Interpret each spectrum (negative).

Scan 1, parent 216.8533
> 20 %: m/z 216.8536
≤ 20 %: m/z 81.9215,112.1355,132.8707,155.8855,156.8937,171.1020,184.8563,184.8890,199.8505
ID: Reads as inorganic or metal-containing ion. Estimated probability 0.80. Observed at 1.7 min. Energy setting: 21.5.

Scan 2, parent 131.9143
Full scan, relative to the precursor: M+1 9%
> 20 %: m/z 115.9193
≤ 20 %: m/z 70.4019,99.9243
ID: Reads as inorganic or metal-containing ion. This scan alone may not settle the call. Estimated probability 0.78. Observed at 1.7 min. Energy setting: 21.5.

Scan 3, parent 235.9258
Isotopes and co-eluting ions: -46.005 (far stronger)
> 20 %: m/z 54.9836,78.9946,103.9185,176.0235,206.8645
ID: Reads as inorganic or metal-containing ion. Estimated probability 0.65. Observed at 1.7 min. Energy setting: 21.5.

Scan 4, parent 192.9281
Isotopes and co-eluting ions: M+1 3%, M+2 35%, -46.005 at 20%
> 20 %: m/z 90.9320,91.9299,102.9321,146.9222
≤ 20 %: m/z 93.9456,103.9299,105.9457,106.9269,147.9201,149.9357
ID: Reads as inorganic or metal-containing ion. Estimated probability 0.80. Observed at 1.7 min. Energy setting: 21.5.

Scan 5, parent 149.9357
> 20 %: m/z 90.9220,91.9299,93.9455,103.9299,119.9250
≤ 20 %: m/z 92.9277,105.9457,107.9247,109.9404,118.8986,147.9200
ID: Reads as inorganic or metal-containing ion. Estimated probability 0.80. Observed at 1.7 min. Energy setting: 21.5.

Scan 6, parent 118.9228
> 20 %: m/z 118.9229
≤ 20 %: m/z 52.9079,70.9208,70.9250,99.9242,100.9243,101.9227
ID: Reads as inorganic or metal-containing ion. Estimated probability 0.80. Observed at 1.7 min. Energy setting: 21.5.

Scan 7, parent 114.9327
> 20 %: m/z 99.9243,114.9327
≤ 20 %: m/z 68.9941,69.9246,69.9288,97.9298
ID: Reads as inorganic or metal-containing ion. This scan alone may not settle the call. Estimated probability 0.78. Observed at 1.7 min. Energy setting: 21.5.

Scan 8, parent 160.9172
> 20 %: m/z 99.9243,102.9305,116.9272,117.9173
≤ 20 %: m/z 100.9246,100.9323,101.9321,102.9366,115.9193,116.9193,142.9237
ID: Reads as inorganic or metal-containing ion. Estimated probability 0.80. The spectrum may be mixed. Observed at 1.7 min. Energy setting: 21.5.

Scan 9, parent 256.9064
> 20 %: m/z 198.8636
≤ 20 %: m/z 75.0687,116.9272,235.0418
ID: Reads as inorganic or metal-containing ion. Estimated probability 0.65. Observed at 1.7 min. Energy setting: 21.5.

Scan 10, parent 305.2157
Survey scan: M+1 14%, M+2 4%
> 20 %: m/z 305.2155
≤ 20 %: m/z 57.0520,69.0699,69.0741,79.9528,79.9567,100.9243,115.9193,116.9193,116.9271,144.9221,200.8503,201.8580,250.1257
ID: Ion formula C16H33O3S-; adduct and structure open. This scan alone may not settle the call. Observed at 1.7 min. Energy setting: 21.5.

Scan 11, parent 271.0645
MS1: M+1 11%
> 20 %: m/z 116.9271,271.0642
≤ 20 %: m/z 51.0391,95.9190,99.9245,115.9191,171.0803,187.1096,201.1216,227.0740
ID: Reads as inorganic or metal-containing ion. Estimated probability 0.80. Observed at 1.7 min. Energy setting: 21.5.

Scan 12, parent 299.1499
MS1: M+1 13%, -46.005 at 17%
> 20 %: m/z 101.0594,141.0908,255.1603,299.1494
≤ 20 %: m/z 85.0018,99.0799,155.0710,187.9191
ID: Tentative composition C15H23O6-. Observed at 1.8 min. Energy setting: 21.5.

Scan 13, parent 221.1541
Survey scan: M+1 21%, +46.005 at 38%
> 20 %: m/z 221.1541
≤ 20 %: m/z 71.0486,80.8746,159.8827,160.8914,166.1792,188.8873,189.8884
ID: Reads as inorganic or metal-containing ion. Estimated probability 0.80. Observed at 1.8 min. Energy setting: 21.5.

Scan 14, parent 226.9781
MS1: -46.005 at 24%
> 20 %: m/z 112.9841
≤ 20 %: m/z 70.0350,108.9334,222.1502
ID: Reads as inorganic or metal-containing ion. Estimated probability 0.65. Observed at 1.8 min. Energy setting: 21.5.

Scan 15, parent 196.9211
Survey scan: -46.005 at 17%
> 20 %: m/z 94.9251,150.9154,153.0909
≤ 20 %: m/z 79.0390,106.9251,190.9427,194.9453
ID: Reads as inorganic or metal-containing ion. This scan alone may not settle the call. Estimated probability 0.78. Observed at 1.8 min. Energy setting: 21.5.

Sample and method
Organism or sample type: Solanum lycopersicum
MS platform: Thermo Q Exactive Plus Orbitrap
Run details: extract: isopropanol/chloroform/methanol lipid extraction; strain: Moneymaker; method: C30 reversed phase, negative mode; treatment: hypoxia (48 h waterlogging); material: roots; chromatography: Reversed phase; Thermo Accucore C30 (150 x 2.1mm,2.6um)
Study: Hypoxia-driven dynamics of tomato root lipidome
